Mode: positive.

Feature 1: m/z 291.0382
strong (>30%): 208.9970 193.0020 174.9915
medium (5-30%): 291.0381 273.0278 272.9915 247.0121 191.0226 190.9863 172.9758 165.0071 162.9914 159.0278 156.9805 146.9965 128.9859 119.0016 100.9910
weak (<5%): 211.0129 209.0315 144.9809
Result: Likely metal adduct ion. Estimated probability 0.68. tR 2.5 min.

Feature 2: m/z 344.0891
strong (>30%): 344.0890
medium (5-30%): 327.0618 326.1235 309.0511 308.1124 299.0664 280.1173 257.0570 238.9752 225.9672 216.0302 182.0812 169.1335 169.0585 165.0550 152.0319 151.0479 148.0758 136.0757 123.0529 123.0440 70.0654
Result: Neutral losses: NH3 to 327.0618, H2O + NH3 to 309.0511, HCl to 308.1124. Small ions: 169.1335 C9H17N2O+, 136.0757 C8H10NO+, 123.0440 C7H7O2+, 70.0654 C4H8N+. Commonly read as 136.0757 (tyrosine immonium), 70.0654 (proline immonium), though other structures fit. tR 2.4 min.

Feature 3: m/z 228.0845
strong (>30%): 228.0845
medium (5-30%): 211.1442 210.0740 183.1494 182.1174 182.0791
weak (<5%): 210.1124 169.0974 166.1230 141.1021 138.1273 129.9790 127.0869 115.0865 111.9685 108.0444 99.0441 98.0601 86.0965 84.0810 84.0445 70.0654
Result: Tentative composition C8H15NNaO5+. This scan alone may not settle the call. tR 2.5 min.

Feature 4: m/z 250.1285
strong (>30%): 138.0551 [C7H8NO2+] 126.0550 [C6H8NO2+] 84.0446 [C4H6NO+]
medium (5-30%): 204.0870 [C8H14NO5+ loss of C2H6O] 186.0764 [C8H12NO4+ loss of C2H8O2] 168.0657 [C8H10NO3+ loss of C2H10O3] 144.0656 [C6H10NO3+] 130.0500 [C5H8NO3+] 98.0602 [C5H8NO+] 96.0444 [C5H6NO+] 76.0218
weak (<5%): 232.1546 186.0220 127.0392 [C6H7O3+] 109.0287 [C6H5O2+] 97.0283 [C5H5O2+] 86.0965 [C5H12N+]
Result: Tentatively CCOC1OC(CO)C(O)C(O)C1NC(C)=O or a related isomer (C10H19NO6, [M+H]+). Class: Organooxygen compounds. Estimated probability 0.52. tR 2.4 min.
Possible structures for C10H19NO6 [M+H]+ (probability): 49% CCOC1OC(CO)C(O)C(O)C1NC(C)=O; 51% none of these

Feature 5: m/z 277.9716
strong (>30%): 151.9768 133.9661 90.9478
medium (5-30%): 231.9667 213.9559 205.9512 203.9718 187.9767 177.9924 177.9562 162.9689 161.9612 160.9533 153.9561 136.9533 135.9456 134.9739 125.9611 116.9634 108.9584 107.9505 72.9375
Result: Likely inorganic or metal-containing ion. Estimated probability 0.80. tR 2.5 min.

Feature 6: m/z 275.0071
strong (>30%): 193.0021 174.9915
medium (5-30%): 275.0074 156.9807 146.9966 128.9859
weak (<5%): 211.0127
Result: Likely metal adduct ion. Estimated probability 0.89. tR 2.5 min.

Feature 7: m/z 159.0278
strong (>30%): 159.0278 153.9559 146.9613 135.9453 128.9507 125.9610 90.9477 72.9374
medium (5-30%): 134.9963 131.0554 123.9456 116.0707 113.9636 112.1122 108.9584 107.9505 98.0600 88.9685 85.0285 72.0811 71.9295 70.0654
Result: Likely inorganic or metal-containing ion. Estimated probability 0.80. tR 1.9 min.

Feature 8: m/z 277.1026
strong (>30%): 148.0605 [C5H10NO4+ (*NC(CCC(=O)O)C(=O)O)] 130.0500 [C5H8NO3+ (*C(=O)CCC(N)C(=O)O)] 84.0809 [C5H10N+] 84.0446 [C4H6NO+]
medium (5-30%): 277.1033 [C10H17N2O7+ precursor] 260.0765 [C10H14NO7+ loss of NH3] 231.1340 214.0712 [C9H12NO5+ loss of CH5NO2] 213.1234 168.0657 [C8H10NO3+] 130.0864 [C6H12NO2+] 102.0550 [C4H8NO2+ (*CCC(N)C(=O)O)]
Result: Likely .gamma.-Glutamyl-L-glutamic Acid, NC(CCC(=O)NC(CCC(=O)O)C(=O)O)C(=O)O (C10H16N2O7, [M+H]+). Class: Carboxylic acids and derivatives. Estimated probability 0.81. tR 1.9 min.
Possible structures for C10H16N2O7 [M+H]+ (probability): 81% .gamma.-Glutamyl-L-glutamic Acid, NC(CCC(=O)NC(CCC(=O)O)C(=O)O)C(=O)O; 5% Glu-glu, NC(CCC(=O)O)C(=O)NC(CCC(=O)O)C(=O)O; 14% none of these

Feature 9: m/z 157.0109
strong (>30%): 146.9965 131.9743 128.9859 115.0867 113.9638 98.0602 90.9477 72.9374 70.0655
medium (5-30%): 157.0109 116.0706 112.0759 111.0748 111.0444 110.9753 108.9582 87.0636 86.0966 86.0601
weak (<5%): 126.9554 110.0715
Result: Not annotated. tR 2.6 min.

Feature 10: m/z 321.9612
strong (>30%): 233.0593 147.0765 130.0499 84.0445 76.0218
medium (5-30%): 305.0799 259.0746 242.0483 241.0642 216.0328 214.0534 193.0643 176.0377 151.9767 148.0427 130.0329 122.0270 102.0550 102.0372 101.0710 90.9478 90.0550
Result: Likely inorganic or metal-containing ion. This scan alone may not settle the call. Estimated probability 0.78. tR 2.6 min.

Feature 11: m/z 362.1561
strong (>30%): 263.0872 [C9H15N2O7+ loss of C5H9NO] 148.0605 [C5H10NO4+] 130.0499 [C5H8NO3+] 72.0811 [C4H10N+]
medium (5-30%): 362.1560 [C14H24N3O8+ precursor] 245.0767 [C9H13N2O6+] 217.0821 [C8H13N2O5+] 215.1030 [C9H15N2O4+] 182.0448 [C8H8NO4+] 102.0550 [C4H8NO2+] 84.0445 [C4H6NO+] 70.0291 [C3H4NO+]
weak (<5%): 228.0504 [C9H10NO6+] 88.0394 [C3H6NO2+]
Result: Tentatively Val-Asp-Glu, CC(C)C(N)C(=O)NC(CC(=O)O)C(=O)NC(CCC(=O)O)C(=O)O or a related isomer (C14H23N3O8, [M+H]+). Estimated probability 0.52. tR 1.9 min.
Possible structures for C14H23N3O8 [M+H]+ (probability): 26% Val-Asp-Glu, CC(C)C(N)C(=O)NC(CC(=O)O)C(=O)NC(CCC(=O)O)C(=O)O; 4% CC(C)C(N)C(=O)NC(CC(=O)NC(CCC(=O)O)C(=O)O)C(=O)O (in silico); 70% none of these

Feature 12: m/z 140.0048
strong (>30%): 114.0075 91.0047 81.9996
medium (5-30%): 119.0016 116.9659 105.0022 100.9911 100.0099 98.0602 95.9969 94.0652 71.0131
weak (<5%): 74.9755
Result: No confident match or formula. tR 2.6 min.

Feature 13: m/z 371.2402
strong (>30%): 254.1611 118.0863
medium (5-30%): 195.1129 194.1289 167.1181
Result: Small ions: 167.1181 C9H15N2O+, 118.0863 C5H12NO2+. Candidate ion formulas, none certain: C16H31N6O4+ 0.27. tR 2.1 min.

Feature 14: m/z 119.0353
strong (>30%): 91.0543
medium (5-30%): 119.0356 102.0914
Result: Tentative composition C5H3N4+. Another ion of the same compound would help confirm this. tR 2.0 min.

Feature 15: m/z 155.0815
strong (>30%): 155.0815 [C7H11N2O2+ precursor]
medium (5-30%): 127.0866 [C6H11N2O+ loss of CO] 99.0917 [C5H11N2+ loss of C2O2] 82.0653 [C5H8N+ loss of C2H3NO2] 70.0654 [C4H8N+ loss of C3H3NO2]
weak (<5%): 131.9743 113.9634 110.0601 [C6H8NO+ loss of CH3NO] 109.0398 [C5H5N2O+ loss of C2H6O] 85.0397 [C3H5N2O+ loss of C4H6O] 84.0443 [C4H6NO+ loss of C3H5NO] 81.0702 [C6H9+ loss of CH2N2O2] 72.9374
Result: [M+H]+ of C7H10N2O2; probably Cyclo-prolylglycine, O=C1NCC(=O)N2CCCC12 or a near isomer. Class: Carboxylic acids and derivatives. Estimated probability 0.90. tR 2.3 min.
Possible structures for C7H10N2O2 [M+H]+ (probability): 90% Cyclo-prolylglycine, O=C1NCC(=O)N2CCCC12; 10% none of these

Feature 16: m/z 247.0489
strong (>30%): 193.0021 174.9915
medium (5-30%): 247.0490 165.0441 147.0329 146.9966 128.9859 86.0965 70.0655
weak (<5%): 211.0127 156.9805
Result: Likely metal adduct ion. Estimated probability 0.75. tR 2.4 min.

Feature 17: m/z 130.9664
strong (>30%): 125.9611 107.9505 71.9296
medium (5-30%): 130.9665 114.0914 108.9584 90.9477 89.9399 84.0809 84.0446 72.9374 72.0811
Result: Likely inorganic or metal-containing ion. Estimated probability 0.80. tR 2.3 min.

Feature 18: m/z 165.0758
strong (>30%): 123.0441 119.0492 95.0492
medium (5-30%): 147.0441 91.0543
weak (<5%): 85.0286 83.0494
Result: Ion C6H13O5+, likely [M+H]+ of C6H12O5; structure open. Some main peaks are unassigned, so the spectrum may be mixed. tR 2.2 min.

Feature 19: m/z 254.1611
strong (>30%): 254.1612 [C11H20N5O2+ precursor] 195.1129 [C10H15N2O2+ loss of CH5N3] 194.1289 [C10H16N3O+ loss of CH4N2O]
medium (5-30%): 237.1350 [C11H17N4O2+ loss of NH3] 167.1180 [C9H15N2O+ loss of C2H5N3O] 166.1339 [C9H16N3+ loss of C2H4N2O2] 125.0710 [C6H9N2O+] 98.0601 [C5H8NO+] 70.0654 [C4H8N+]
Result: Tentatively Verpacamide A, NC(N)=NCCCC1NC(=O)C2CCCN2C1=O or a related isomer (C11H19N5O2, [M+H]+). Class: Carboxylic acids and derivatives. Estimated probability 0.60. tR 2.4 min.
Possible structures for C11H19N5O2 [M+H]+ (probability): 60% Verpacamide A, NC(N)=NCCCC1NC(=O)C2CCCN2C1=O; 40% none of these

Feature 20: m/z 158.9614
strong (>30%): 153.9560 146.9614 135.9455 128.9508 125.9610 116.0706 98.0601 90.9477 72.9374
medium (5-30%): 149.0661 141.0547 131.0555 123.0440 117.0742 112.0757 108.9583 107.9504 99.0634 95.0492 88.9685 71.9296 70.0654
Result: Likely inorganic or metal-containing ion. This scan alone may not settle the call. Estimated probability 0.78. tR 2.4 min.

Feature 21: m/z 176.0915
strong (>30%): 130.0863 [C6H12NO2+ loss of CH2O2] 84.0445 [C4H6NO+ loss of C3H8O3]
medium (5-30%): 176.0918 [C7H14NO4+ precursor] 131.0339 [C5H7O4+ loss of C2H7N] 130.0499 [C5H8NO3+ loss of C2H6O] 112.0757 [C6H10NO+ loss of CH2O2 + H2O] 102.0550 [C4H8NO2+ (*CCC(N)C(=O)O)] 85.0285 [C4H5O2+ loss of C3H9NO2]
weak (<5%): 74.0239 [C2H4NO2+]
Result: Likely Poly(gamma-ethyl L-glutamate), CCOC(=O)CCC(N)C(=O)O (C7H13NO4, [M+H]+). Class: Carboxylic acids and derivatives. Estimated probability 0.76. tR 1.9 min.
Possible structures for C7H13NO4 [M+H]+ (probability): 76% Poly(gamma-ethyl L-glutamate), CCOC(=O)CCC(N)C(=O)O; 24% none of these

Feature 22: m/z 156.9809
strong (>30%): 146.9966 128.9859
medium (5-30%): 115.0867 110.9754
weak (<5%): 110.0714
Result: Neutral losses: CO to 128.9859. tR 2.5 min.

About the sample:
Sample origin: Ampelomyces
Instrument: Q Exactive
Method: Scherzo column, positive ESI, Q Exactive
Time: 1 month
Extract: methanol-water (1:1)
Material: fungal Mycelia
Study: Tomato Endophyte Positive Mode
